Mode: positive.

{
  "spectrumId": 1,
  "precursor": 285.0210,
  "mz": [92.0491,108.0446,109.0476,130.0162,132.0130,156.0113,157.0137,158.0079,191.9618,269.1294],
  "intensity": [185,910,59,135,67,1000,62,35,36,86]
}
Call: [M+H]+ of C10H9ClN4O2S, probably Sulfachloropyridazine, Nc1ccc(S(=O)(=O)Nc2ccc(Cl)nn2)cc1. Likely class: Benzene and substituted derivatives. (p = 0.89). tR 212 s.
Candidates for C10H9ClN4O2S [M+H]+, with the chance of each: Sulfachloropyridazine, Nc1ccc(S(=O)(=O)Nc2ccc(Cl)nn2)cc1, p=89%; Sulfaclozine, Nc1ccc(S(=O)(=O)Nc2cncc(Cl)n2)cc1, p=4%; something else, p=7%
Peak assignments: 156.0113 = C6H6NO2S+ (*S(=O)(=O)c1ccc(N)cc1); 130.0162 = C4H5ClN3+ (*Nc1ccc(Cl)nn1); 108.0446 = C6H6NO+; 92.0491 = C6H6N+ (*c1ccc(N)cc1)

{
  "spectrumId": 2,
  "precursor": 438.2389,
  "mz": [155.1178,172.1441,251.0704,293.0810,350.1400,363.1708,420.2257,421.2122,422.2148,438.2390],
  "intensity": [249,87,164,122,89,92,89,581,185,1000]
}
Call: [M+H]+ of C25H31N3O4, probably Lunarine, O=C1CCC23C=CC(=O)NCCCCNCCCNC(=O)C=Cc4ccc(c2c4)OC3C1. (p = 0.83). tR 215 s.
Candidates for C25H31N3O4 [M+H]+, with the chance of each: Lunarine, O=C1CCC23C=CC(=O)NCCCCNCCCNC(=O)C=Cc4ccc(c2c4)OC3C1, p=83%; O=C1CCC23C=CC(=O)NCCCNCCCCNC(=O)C=Cc4ccc(c2c4)OC3C1, p=11%; something else, p=6%
Peak assignments: 438.2390 = C25H32N3O4+ precursor; 421.2122 = C25H29N2O4+; 420.2257 = C25H30N3O3+; 293.0810 = C18H13O4+; 251.0704 = C16H11O3+; 172.1441 = C8H18N3O+; 155.1178 = C8H15N2O+

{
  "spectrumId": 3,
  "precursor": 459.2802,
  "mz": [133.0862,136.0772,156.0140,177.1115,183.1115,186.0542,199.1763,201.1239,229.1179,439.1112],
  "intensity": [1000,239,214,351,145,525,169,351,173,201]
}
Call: Small ions: 133.0862 C6H13O3+. Commonly read as 133.0862 (polyethylene glycol unit), though other structures fit. tR 215 s.

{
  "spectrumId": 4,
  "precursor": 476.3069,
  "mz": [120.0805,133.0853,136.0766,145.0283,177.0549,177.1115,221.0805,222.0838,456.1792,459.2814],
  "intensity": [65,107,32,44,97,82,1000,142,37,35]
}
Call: [M+NH4]+ of C20H42O11; best candidate, uncertain: decaethylene glycol, OCCOCCOCCOCCOCCOCCOCCOCCOCCOCCO. (p = 0.65). tR 217 s.
Candidates for C20H42O11 [M+NH4]+, with the chance of each: decaethylene glycol, OCCOCCOCCOCCOCCOCCOCCOCCOCCOCCO, p=65%; CCOC(O)COCCOCCOCCOCCOCCOCCOCCOCCO, p=3%; something else, p=32%
Peak assignments: 221.0805 = C12H13O4+; 177.1115 = C8H17O4+; 177.0549 = C10H9O3+; 145.0283 = C9H5O2+; 133.0853 = C6H13O3+

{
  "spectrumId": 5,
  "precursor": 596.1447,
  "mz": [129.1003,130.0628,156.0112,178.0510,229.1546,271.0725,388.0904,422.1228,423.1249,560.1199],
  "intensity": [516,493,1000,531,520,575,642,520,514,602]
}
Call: Mass differences fit 2 H2O to 560.1199. tR 219 s.

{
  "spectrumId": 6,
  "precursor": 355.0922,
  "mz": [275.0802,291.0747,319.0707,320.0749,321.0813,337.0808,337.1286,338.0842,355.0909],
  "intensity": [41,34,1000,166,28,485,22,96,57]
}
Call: C18H15N2O6+; most likely C18H14N2O6 as [M+H]+. No structure assigned. (p = 0.82). tR 222 s.
Candidates for C18H14N2O6 [M+H]+, with the chance of each: pyrazolofluostatin B, CC1(O)c2[nH]nc3c(O)c4c(c(c23)C(O)C1O)C(=O)c1cccc(O)c1-4, p=18%; something else, p=82%
Peak assignments: 355.0909 = C18H15N2O6+ precursor; 337.0808 = C18H13N2O5+; 319.0707 = C18H11N2O4+; 275.0802 = C17H11N2O2+

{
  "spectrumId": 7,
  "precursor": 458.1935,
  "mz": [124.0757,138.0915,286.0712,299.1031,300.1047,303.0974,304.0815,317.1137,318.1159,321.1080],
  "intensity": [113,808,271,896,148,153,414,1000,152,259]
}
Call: Ion formula probably C23H28N3O7+. (p = 0.82). tR 223 s.
Peak assignments: 321.1080 = C15H17N2O6+; 304.0815 = C15H14NO6+; 303.0974 = C15H15N2O5+; 299.1031 = C16H15N2O4+; 286.0712 = C15H12NO5+; 138.0915 = C8H12NO+; 124.0757 = C7H10NO+

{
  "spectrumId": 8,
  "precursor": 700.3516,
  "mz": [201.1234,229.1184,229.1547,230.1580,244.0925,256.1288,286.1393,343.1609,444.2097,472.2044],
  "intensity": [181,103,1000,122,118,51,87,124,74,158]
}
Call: Ion formula probably C30H50N7O12+. (p = 0.69). tR 224 s.
Peak assignments: 472.2044 = C19H30N5O9+; 343.1609 = C14H23N4O6+; 229.1547 = C11H21N2O3+; 201.1234 = C9H17N2O3+

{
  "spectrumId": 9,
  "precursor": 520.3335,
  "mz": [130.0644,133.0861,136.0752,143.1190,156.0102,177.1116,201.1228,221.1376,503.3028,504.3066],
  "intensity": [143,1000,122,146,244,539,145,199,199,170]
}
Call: [M+NH4]+ of C22H46O12, probably undecaethylene glycol, OCCOCCOCCOCCOCCOCCOCCOCCOCCOCCOCCO. This scan alone may not settle the call. (p = 0.79). tR 227 s.
Candidates for C22H46O12 [M+NH4]+, with the chance of each: undecaethylene glycol, OCCOCCOCCOCCOCCOCCOCCOCCOCCOCCOCCO, p=79%; CCOC(O)COCCOCCOCCOCCOCCOCCOCCOCCOCCO, p=3%; something else, p=18%
Peak assignments: 503.3028 = C22H47O12+; 221.1376 = C10H21O5+ (*CCOCCOCCOCCOCCO); 177.1116 = C8H17O4+ (*CCOCCOCCOCCO); 133.0861 = C6H13O3+ (*CCOCCOCCO)

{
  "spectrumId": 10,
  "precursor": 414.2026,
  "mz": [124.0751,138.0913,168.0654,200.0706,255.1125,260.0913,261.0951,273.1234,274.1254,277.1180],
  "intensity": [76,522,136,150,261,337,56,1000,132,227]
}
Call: Small ions: 168.0654 C8H10NO3+, 138.0913 C8H12NO+. tR 228 s.

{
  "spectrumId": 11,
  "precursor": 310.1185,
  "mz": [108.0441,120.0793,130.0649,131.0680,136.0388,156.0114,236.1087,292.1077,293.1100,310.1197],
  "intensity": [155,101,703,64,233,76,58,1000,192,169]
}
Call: C17H16N3O3+; most likely C17H15N3O3 as [M+H]+. No structure assigned. (p = 0.75). tR 230 s.
Peak assignments: 310.1197 = C17H16N3O3+ precursor; 292.1077 = C17H14N3O2+; 136.0388 = C7H6NO2+; 130.0649 = C9H8N+; 120.0793 = C8H10N+; 108.0441 = C6H6NO+

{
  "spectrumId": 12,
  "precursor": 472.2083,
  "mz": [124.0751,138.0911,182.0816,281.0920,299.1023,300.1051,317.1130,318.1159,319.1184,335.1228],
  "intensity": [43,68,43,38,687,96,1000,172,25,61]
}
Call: Ion formula probably C24H30N3O7+. (p = 0.51). tR 231 s.
Peak assignments: 335.1228 = C16H19N2O6+; 317.1130 = C16H17N2O5+; 299.1023 = C16H15N2O4+; 138.0911 = C8H12NO+; 124.0751 = C7H10NO+

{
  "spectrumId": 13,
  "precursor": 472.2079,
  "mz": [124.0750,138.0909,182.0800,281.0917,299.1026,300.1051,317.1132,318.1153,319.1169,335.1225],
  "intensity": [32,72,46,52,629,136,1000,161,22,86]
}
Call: Ion formula probably C24H30N3O7+. (p = 0.51). tR 232 s.
Peak assignments: 335.1225 = C16H19N2O6+; 317.1132 = C16H17N2O5+; 299.1026 = C16H15N2O4+; 281.0917 = C16H13N2O3+; 182.0800 = C9H12NO3+; 138.0909 = C8H12NO+

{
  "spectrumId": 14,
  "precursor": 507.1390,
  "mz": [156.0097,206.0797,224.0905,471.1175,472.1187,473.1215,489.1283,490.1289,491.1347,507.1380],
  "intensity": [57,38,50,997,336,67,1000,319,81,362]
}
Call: Mass differences fit H2O to 489.1283, 2 H2O to 471.1175. tR 240 s.

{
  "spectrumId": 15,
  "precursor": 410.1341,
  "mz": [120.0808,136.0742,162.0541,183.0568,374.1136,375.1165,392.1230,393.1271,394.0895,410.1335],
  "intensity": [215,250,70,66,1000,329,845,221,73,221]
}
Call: Ion formula probably C21H20N3O6+. (p = 0.60). tR 247 s.
Peak assignments: 410.1335 = C21H20N3O6+ precursor; 392.1230 = C21H18N3O5+; 374.1136 = C21H16N3O4+; 162.0541 = C9H8NO2+; 136.0742 = C8H10NO+; 120.0808 = C8H10N+

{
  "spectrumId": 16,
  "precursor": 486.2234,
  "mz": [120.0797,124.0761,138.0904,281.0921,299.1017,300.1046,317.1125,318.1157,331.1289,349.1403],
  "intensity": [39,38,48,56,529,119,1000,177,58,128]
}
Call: Formula candidates: C23H37NO8P+ (95% of fragment height). tR 249 s.

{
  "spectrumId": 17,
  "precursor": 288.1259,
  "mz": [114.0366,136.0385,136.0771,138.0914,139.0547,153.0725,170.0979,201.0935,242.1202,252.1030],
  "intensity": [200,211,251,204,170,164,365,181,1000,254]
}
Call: Ion formula probably C13H22NO4S+. (p = 0.57). tR 249 s.
Peak assignments: 252.1030 = C13H18NO2S+; 242.1202 = C12H20NO2S+; 201.0935 = C10H17O2S+; 170.0979 = C9H16NS+; 153.0725 = C9H13S+; 138.0914 = C8H12NO+; 136.0385 = C7H6NO2+; 114.0366 = C5H8NS+

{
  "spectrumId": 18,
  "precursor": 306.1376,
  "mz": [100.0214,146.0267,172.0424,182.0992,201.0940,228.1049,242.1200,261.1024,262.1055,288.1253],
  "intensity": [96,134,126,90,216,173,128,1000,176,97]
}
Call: C13H24NO5S+; most likely C13H23NO5S as [M+H]+. No structure assigned. (p = 0.76). tR 250 s.
Peak assignments: 288.1253 = C13H22NO4S+; 242.1200 = C12H20NO2S+; 228.1049 = C11H18NO2S+; 201.0940 = C10H17O2S+; 182.0992 = C10H16NS+; 172.0424 = C7H10NO2S+; 146.0267 = C5H8NO2S+; 100.0214 = C4H6NS+

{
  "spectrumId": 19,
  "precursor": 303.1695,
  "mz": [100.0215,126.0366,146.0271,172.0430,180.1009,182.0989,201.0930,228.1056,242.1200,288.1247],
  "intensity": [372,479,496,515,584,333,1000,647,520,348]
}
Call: Ion formula probably C17H23N2O3+. This scan alone may not settle the call. Some main peaks are unassigned, so the spectrum may be mixed. tR 252 s.

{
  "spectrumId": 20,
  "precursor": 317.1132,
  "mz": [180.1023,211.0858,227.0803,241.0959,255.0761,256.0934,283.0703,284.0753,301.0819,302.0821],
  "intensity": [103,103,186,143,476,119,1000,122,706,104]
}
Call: C16H17N2O5+; most likely C16H16N2O5 as [M+H]+. No structure assigned. (p = 0.88). tR 253 s.
Peak assignments: 301.0819 = C15H13N2O5+; 283.0703 = C15H11N2O4+; 255.0761 = C14H11N2O3+; 241.0959 = C14H13N2O2+; 227.0803 = C13H11N2O2+; 211.0858 = C13H11N2O+; 180.1023 = C10H14NO2+

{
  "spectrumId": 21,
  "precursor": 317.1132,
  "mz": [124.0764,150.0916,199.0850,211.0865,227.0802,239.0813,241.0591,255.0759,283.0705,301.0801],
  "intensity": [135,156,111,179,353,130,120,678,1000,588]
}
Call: C16H17N2O5+; most likely C16H16N2O5 as [M+H]+. No structure assigned. (p = 0.87). tR 254 s.
Peak assignments: 301.0801 = C15H13N2O5+; 283.0705 = C15H11N2O4+; 255.0759 = C14H11N2O3+; 241.0591 = C13H9N2O3+; 239.0813 = C14H11N2O2+; 227.0802 = C13H11N2O2+; 211.0865 = C13H11N2O+; 199.0850 = C12H11N2O+; 150.0916 = C9H12NO+

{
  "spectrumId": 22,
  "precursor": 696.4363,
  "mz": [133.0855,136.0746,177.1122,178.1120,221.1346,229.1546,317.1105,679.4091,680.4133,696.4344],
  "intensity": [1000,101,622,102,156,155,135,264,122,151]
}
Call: [M+NH4]+ of C30H62O16, probably HO-PEG15-OH, OCCOCCOCCOCCOCCOCCOCCOCCOCCOCCOCCOCCOCCOCCOCCO. Likely class: Organooxygen compounds. (p = 0.83). tR 258 s.
Candidates for C30H62O16 [M+NH4]+, with the chance of each: HO-PEG15-OH, OCCOCCOCCOCCOCCOCCOCCOCCOCCOCCOCCOCCOCCOCCOCCO, p=83%; something else, p=17%
Peak assignments: 696.4344 = C30H66NO16+ precursor; 679.4091 = C30H63O16+; 317.1105 = C13H19NO8+•; 177.1122 = C8H17O4+ (*CCOCCOCCOCCO); 133.0855 = C6H13O3+ (*CCOCCOCCO)

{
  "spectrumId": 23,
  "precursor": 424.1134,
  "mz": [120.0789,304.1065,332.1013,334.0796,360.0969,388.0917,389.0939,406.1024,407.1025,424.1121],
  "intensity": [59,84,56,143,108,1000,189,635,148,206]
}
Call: Formula candidates: C19H20F2N3O4S+ (87% of fragment height); C18H19FN3O8+ (83% of fragment height). Mass differences fit H2O to 406.1024, 2 H2O to 388.0917, CH2O2 + H2O to 360.0969. tR 260 s.

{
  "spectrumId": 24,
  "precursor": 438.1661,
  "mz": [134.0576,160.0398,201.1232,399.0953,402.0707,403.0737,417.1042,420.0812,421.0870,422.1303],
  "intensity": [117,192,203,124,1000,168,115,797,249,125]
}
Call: Ion formula probably C23H24N3O6+. This ion alone may not settle the call. Some main peaks are unassigned, so the spectrum may be mixed. tR 263 s.

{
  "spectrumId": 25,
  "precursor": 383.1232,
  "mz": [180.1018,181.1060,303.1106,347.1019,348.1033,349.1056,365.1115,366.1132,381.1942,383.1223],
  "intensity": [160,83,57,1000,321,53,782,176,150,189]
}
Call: Ion formula probably C20H19N2O6+. (p = 0.66). tR 263 s.
Peak assignments: 383.1223 = C20H19N2O6+ precursor; 365.1115 = C20H17N2O5+; 347.1019 = C20H15N2O4+; 303.1106 = C19H15N2O2+; 180.1018 = C10H14NO2+

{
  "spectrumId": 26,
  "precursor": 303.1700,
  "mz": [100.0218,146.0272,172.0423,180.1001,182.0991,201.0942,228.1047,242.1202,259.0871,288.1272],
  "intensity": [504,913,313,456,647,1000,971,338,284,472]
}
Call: Ion formula probably C17H23N2O3+. This scan alone may not settle the call. Some main peaks are unassigned, so the spectrum may be mixed. tR 265 s.

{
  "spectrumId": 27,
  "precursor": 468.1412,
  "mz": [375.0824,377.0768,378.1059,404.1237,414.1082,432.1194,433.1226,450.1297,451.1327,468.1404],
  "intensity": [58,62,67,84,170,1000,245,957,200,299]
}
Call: Formula candidates: C23H22N3O8+ (91% of fragment height). Mass differences fit H2O to 450.1297, 2 H2O to 432.1194, 3 H2O to 414.1082. tR 266 s.

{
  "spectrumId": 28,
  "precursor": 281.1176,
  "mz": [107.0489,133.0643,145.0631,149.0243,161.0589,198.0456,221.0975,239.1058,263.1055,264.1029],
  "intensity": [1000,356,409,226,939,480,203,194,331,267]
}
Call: Mass differences fit H2O to 263.1055, C2H2O to 239.1058, C2H4O2 to 221.0975. tR 266 s.

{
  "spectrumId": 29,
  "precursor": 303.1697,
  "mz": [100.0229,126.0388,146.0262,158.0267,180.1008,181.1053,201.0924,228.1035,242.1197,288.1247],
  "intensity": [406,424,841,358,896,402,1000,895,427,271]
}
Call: Ion formula probably C17H23N2O3+. This scan alone may not settle the call. tR 267 s.

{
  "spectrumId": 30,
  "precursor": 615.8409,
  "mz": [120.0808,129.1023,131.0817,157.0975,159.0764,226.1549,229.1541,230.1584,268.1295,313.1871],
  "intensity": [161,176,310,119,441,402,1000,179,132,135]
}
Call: Small ions: 129.1023 C6H13N2O+, 120.0808 C8H10N+. Commonly read as 120.0808 (phenylalanine immonium), though other structures fit. tR 267 s.

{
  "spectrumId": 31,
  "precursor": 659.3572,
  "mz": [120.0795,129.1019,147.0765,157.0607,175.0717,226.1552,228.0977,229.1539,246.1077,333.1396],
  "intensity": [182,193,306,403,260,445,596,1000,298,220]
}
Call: Small ions: 120.0795 C8H10N+. Commonly read as 120.0795 (phenylalanine immonium), though other structures fit. tR 268 s.

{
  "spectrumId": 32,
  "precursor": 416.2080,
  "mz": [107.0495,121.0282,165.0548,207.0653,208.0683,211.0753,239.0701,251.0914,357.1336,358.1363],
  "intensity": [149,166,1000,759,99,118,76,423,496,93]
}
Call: Ion formula probably C23H30NO6+. (p = 0.55). tR 269 s.
Peak assignments: 357.1336 = C20H21O6+; 251.0914 = C13H15O5+; 239.0701 = C15H11O3+; 211.0753 = C14H11O2+; 207.0653 = C11H11O4+; 165.0548 = C9H9O3+; 121.0282 = C7H5O2+; 107.0495 = C7H7O+

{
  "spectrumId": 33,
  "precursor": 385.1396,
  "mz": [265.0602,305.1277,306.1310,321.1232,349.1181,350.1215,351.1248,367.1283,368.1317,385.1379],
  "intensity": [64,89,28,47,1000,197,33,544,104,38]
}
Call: Mass differences fit H2O to 367.1283, 2 H2O to 349.1181. tR 272 s.

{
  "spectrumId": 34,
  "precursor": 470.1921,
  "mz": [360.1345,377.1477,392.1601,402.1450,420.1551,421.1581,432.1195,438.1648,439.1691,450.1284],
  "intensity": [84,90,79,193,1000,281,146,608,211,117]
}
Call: Likely metal adduct ion. (p = 0.52). tR 274 s.

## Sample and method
Listed for the study as a whole: Homo sapiens, Rattus norvegicus
Instrument: maXis
Preparation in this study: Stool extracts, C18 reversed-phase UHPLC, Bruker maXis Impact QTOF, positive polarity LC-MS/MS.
Material: stool
Method: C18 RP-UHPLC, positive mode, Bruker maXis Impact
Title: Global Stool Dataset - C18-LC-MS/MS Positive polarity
Keywords: Stool
MassIVE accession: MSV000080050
